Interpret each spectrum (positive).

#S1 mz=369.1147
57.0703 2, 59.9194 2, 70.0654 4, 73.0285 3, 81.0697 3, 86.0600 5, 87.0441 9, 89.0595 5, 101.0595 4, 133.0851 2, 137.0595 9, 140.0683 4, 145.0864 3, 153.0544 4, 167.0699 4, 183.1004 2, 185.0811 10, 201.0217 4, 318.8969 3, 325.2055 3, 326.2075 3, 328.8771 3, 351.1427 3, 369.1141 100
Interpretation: By mass alone: 153.0544 C8H9O3+, 137.0595 C8H9O2+, 101.0595 C5H9O2+, 89.0595 C4H9O2+, 87.0441 C4H7O2+, 86.0600 C4H8NO+, 81.0697 C6H9+, 73.0285 C3H5O2+, 70.0654 C4H8N+, 57.0703 C4H9+. Retention time: 1.7 min.

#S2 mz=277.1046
57.0702 7 = C4H9+, 71.0855 13 = C5H11+, 81.0697 2 = C6H9+, 85.1010 5 = C6H13+, 87.0440 5 = C4H7O2+, 89.0596 20 = C4H9O2+, 95.0490 5 = C6H7O+, 95.0853 2 = C7H11+, 99.0441 5 = C5H7O2+, 101.0598 4 = C5H9O2+, 111.0805 4 = C7H11O+, 113.9634 3, 116.0340 9, 135.0441 5 = C8H7O2+, 142.0772 7 = C11H10+•, 151.0963 6 = C6H15O4+, 162.0395 6, 165.0907 5 = C10H13O2+, 187.1326 5, 213.9217 7, 217.0375 4, 221.0583 8, 229.0647 4, 235.0937 6 = C11H16NaO4+, 235.1700 4, 241.1071 5 = C12H17O5+, 258.1320 2, 277.1046 100 = precursor
Interpretation: C13H18NaO5+; most likely C13H18O5 as [M+Na]+. No structure assigned. Retention time: 1.7 min.

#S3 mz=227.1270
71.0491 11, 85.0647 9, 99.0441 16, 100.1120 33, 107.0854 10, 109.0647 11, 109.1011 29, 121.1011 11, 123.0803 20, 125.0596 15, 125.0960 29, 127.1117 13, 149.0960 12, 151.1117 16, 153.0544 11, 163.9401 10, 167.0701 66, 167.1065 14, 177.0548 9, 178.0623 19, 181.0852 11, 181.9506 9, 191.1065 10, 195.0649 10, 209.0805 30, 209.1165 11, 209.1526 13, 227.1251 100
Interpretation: Neutral losses: H2O to 209.1165, 2 H2O to 191.1065, C2H6O to 181.0852, C2H4O2 to 167.1065. By mass alone: 167.1065 C10H15O2+, 167.0701 C9H11O3+, 153.0544 C8H9O3+, 151.1117 C10H15O+, 149.0960 C10H13O+, 127.1117 C8H15O+, 125.0960 C8H13O+, 125.0596 C7H9O2+, 123.0803 C8H11O+, 121.1011 C9H13+, 109.1011 C8H13+, 109.0647 C7H9O+, 107.0854 C8H11+, 99.0441 C5H7O2+, 85.0647 C5H9O+, 71.0491 C4H7O+. Retention time: 1.7 min.

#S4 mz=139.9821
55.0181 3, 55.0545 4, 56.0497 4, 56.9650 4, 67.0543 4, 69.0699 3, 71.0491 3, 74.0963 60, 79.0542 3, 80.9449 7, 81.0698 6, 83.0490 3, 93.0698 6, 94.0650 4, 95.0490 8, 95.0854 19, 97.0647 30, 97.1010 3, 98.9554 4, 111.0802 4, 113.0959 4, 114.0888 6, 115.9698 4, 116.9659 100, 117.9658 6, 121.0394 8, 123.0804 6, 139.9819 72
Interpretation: Not annotated. Retention time: 1.7 min.

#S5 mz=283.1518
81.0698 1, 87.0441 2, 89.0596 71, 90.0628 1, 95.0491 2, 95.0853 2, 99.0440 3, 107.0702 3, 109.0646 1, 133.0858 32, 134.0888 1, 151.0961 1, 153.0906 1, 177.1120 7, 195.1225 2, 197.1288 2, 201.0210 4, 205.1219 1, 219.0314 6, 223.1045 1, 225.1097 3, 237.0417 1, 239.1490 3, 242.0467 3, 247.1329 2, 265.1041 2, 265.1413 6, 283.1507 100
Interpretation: By mass alone: 133.0858 C6H13O3+, 89.0596 C4H9O2+. Candidate ion formulas, none certain: C13H24NaO5+ (score 0.13, explains 70%). Retention time: 1.8 min.

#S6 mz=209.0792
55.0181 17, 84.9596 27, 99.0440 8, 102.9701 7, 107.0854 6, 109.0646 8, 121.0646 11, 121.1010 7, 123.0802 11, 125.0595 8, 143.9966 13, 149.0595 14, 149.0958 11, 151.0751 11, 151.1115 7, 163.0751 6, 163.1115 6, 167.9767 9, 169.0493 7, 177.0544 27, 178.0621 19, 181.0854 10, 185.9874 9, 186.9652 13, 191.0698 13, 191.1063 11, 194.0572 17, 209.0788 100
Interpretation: Neutral losses: H2O to 191.0698, CO to 181.0854. By mass alone: 169.0493 C8H9O4+, 151.0751 C9H11O2+, 149.0958 C10H13O+, 125.0595 C7H9O2+, 123.0802 C8H11O+, 121.1010 C9H13+, 121.0646 C8H9O+, 109.0646 C7H9O+, 107.0854 C8H11+, 99.0440 C5H7O2+, 55.0181 C3H3O+. Retention time: 1.8 min.

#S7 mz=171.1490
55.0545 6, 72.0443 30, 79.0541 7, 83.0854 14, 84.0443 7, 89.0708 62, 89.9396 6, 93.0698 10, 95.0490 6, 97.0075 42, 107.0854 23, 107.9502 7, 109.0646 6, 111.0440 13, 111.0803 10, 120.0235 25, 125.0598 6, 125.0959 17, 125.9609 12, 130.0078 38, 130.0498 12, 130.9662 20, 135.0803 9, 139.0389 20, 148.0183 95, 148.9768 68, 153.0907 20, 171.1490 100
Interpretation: The ion is C9H19N2O+. This scan alone may not settle the call. Some main peaks are unassigned, so the spectrum may be mixed. Retention time: 1.8 min.

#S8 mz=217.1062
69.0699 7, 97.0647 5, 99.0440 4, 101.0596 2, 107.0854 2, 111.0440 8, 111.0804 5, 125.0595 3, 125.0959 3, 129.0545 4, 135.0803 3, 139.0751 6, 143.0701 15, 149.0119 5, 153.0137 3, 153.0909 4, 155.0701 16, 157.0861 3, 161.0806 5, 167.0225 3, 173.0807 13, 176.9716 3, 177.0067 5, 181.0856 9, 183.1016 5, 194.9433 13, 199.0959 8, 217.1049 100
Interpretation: Neutral losses: H2O to 199.0959, 2 H2O to 181.0856, C2H4O2 to 157.0861, CH2O2 + H2O to 153.0909. By mass alone: 173.0807 C8H13O4+, 161.0806 C7H13O4+, 157.0861 C8H13O3+, 155.0701 C8H11O3+, 153.0909 C9H13O2+, 143.0701 C7H11O3+, 139.0751 C8H11O2+, 129.0545 C6H9O3+, 125.0959 C8H13O+, 125.0595 C7H9O2+, 111.0804 C7H11O+, 111.0440 C6H7O2+, 107.0854 C8H11+, 101.0596 C5H9O2+, 99.0440 C5H7O2+, 97.0647 C6H9O+, 69.0699 C5H9+. Retention time: 1.8 min.

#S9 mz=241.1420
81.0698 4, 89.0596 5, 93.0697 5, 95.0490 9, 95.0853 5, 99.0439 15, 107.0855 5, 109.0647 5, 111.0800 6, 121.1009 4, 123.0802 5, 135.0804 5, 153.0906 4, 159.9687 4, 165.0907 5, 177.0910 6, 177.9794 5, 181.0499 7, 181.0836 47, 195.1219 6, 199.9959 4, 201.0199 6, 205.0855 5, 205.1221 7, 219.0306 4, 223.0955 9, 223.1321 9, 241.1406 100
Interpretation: Neutral losses: H2O to 223.1321, 2 H2O to 205.1221, C6H10O4 to 95.0853. By mass alone: 135.0804 C9H11O+, 123.0802 C8H11O+, 121.1009 C9H13+, 111.0800 C7H11O+, 109.0647 C7H9O+, 107.0855 C8H11+, 99.0439 C5H7O2+, 95.0853 C7H11+, 95.0490 C6H7O+, 93.0697 C7H9+, 89.0596 C4H9O2+, 81.0698 C6H9+. Retention time: 1.8 min.

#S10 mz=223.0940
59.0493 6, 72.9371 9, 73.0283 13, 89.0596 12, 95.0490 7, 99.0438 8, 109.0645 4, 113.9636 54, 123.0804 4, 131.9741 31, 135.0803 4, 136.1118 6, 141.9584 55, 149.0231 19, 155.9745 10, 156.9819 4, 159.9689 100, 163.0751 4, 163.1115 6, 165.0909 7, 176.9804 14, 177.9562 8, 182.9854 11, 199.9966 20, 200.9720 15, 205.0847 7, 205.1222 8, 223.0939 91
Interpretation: Tentative composition C10H16NaO4+. This ion alone may not settle the call. Some main peaks are unassigned, so the spectrum may be mixed. Retention time: 1.8 min.

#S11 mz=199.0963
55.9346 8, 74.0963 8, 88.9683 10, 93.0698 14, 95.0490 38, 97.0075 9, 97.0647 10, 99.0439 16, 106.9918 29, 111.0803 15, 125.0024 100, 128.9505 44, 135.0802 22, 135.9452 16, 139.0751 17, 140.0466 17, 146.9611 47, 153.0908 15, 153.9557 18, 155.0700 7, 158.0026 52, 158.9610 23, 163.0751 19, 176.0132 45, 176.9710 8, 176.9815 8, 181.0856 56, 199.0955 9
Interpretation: C10H15O4+; most likely C10H14O4 as [M+H]+. No structure assigned. Some main peaks are unassigned, so the spectrum may be mixed. Retention time: 1.8 min.

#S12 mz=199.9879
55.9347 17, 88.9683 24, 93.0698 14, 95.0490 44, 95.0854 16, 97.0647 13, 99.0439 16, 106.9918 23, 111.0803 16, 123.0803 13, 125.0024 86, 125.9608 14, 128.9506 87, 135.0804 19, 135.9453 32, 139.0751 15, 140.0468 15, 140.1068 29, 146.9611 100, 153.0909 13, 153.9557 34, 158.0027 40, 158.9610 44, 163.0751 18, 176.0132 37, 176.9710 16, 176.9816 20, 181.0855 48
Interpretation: Reads as iron adduct ion (FeC5H8N2O3+). Retention time: 1.8 min.

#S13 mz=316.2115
62.0602 6 = C2H8NO+, 81.0698 5 = C6H9+, 84.0806 3, 87.0440 4, 99.0800 1, 102.0912 100 = C5H12NO+, 103.0945 3, 105.0334 2, 115.0387 4, 123.1166 22 = C9H15+, 124.1201 1, 126.0547 2, 128.1068 4 = C7H14NO+, 133.0495 2, 149.0595 11 = C9H9O2+, 150.0629 8, 172.0601 8 = C7H10NO4+, 175.0961 1, 184.1696 2, 185.0802 1, 194.0572 3, 197.0803 2, 209.0809 2, 216.1227 1, 263.0908 2, 270.1335 4, 281.1014 1, 316.2112 64 = precursor
Interpretation: C16H30NO5+; most likely C16H29NO5 as [M+H]+. No structure assigned. Retention time: 1.8 min.
Candidates for C16H29NO5 [M+H]+, with the chance of each: COC(=O)CCC(=O)OCCN1C(C)(C)CC(O)CC1(C)C 11%; CC1(C)CC(OC(=O)CCCC(=O)O)CC(C)(C)N1CCO (in silico) 3%; COC(=O)CCC(=O)OC1CC(C)(C)N(CCO)C(C)(C)C1 (in silico) 3%; none of these 83%

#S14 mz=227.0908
71.0491 17 = C4H7O+, 93.0697 14 = C7H9+, 95.0854 16 = C7H11+, 99.0440 20 = C5H7O2+, 100.1120 57, 107.0853 19 = C8H11+, 109.0647 15 = C7H9O+, 109.1011 59 = C8H13+, 121.1011 16 = C9H13+, 123.0803 32 = C8H11O+, 125.0596 22 = C7H9O2+, 125.0959 19 = C8H13O+, 127.1116 28 = C8H15O+, 139.0753 17 = C8H11O2+, 149.0962 19 = C10H13O+, 151.1116 20, 163.9403 15, 167.0701 100 = C9H11O3+, 167.1062 21, 178.0621 34 = C10H10O3+•, 181.0855 17 = C10H13O3+, 191.1063 18, 195.0649 16 = C10H11O4+, 209.0806 46 = C11H13O4+, 209.1166 17, 209.1520 15, 209.1657 15, 227.0905 47 = precursor
Interpretation: C11H15O5+; most likely C11H14O5 as [M+H]+. No structure assigned. Retention time: 1.9 min.

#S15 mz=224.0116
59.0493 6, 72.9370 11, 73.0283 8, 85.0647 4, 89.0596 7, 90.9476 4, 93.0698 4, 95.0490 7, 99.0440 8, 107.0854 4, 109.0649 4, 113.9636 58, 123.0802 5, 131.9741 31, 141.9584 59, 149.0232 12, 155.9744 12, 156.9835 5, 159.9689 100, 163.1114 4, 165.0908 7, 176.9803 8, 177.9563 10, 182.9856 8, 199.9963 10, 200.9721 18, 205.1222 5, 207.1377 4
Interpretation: Reads as iron adduct ion (FeC7H10N3O2+). Retention time: 1.9 min.

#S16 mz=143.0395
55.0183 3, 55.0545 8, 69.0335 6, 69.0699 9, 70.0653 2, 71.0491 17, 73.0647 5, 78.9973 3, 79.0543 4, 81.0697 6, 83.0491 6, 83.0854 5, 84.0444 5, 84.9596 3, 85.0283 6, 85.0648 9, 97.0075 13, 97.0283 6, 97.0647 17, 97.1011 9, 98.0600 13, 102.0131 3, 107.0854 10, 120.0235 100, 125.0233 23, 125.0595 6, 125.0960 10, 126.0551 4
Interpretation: By mass alone: 98.0600 C5H8NO+, 97.0647 C6H9O+, 84.0444 C4H6NO+, 83.0491 C5H7O+, 81.0697 C6H9+, 71.0491 C4H7O+, 69.0699 C5H9+, 69.0335 C4H5O+. Retention time: 1.9 min.

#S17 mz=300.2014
57.0337 7 = C3H5O+, 69.0335 6 = C4H5O+, 85.0282 9 = C4H5O2+, 87.0441 6 = C4H7O2+, 89.0596 100 = C4H9O2+, 95.0491 7 = C6H7O+, 97.0284 8 = C5H5O2+, 98.9752 14, 99.0439 7 = C5H7O2+, 116.9856 6, 133.0858 61 = C6H13O3+, 143.0012 8, 153.0545 17 = C8H9O3+, 158.9960 7, 161.0122 9, 167.0701 7, 170.0569 6, 177.0070 8, 177.1121 17, 185.0807 41, 202.0498 6, 211.0546 7, 217.0165 11, 223.0542 11, 259.0656 18, 268.0702 23, 281.1349 10, 283.1750 51 = C12H27O7+
Interpretation: [M+NH4]+ of C12H26O7; best candidate, uncertain: Hexaethylene glycol, OCCOCCOCCOCCOCCOCCO. Retention time: 1.9 min.
Candidates for C12H26O7 [M+NH4]+, with the chance of each: Hexaethylene glycol, OCCOCCOCCOCCOCCOCCO 64%; none of these 36%

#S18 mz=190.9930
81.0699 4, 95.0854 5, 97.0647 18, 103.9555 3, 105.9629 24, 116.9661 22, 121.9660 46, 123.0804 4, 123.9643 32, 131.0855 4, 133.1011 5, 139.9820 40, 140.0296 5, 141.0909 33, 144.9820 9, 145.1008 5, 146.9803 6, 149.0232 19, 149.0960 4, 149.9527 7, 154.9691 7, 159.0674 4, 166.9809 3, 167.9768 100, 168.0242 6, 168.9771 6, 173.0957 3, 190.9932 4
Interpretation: Reads as inorganic or metal-containing ion. This scan alone may not settle the call. Retention time: 1.9 min.

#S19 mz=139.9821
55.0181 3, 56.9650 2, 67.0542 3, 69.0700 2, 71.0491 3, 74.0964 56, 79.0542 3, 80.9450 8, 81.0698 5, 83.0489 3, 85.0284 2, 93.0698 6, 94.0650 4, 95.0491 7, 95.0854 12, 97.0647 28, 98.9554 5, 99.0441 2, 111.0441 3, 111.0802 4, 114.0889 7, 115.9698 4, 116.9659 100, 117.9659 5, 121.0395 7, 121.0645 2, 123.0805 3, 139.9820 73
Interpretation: Unknown. Retention time: 1.9 min.

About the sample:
Source given for the study: built environment
MS platform: Q Exactive
Preparation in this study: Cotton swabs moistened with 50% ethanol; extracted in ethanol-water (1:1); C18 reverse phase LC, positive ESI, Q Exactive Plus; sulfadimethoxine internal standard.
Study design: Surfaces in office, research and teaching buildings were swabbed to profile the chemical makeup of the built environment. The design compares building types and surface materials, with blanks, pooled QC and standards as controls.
Extract: 50% ethanol
Material: metal surface swab
Setting: teaching building
Method: C18 positive ESI Q Exactive Plus
Surface location: building_door_handle
Dataset: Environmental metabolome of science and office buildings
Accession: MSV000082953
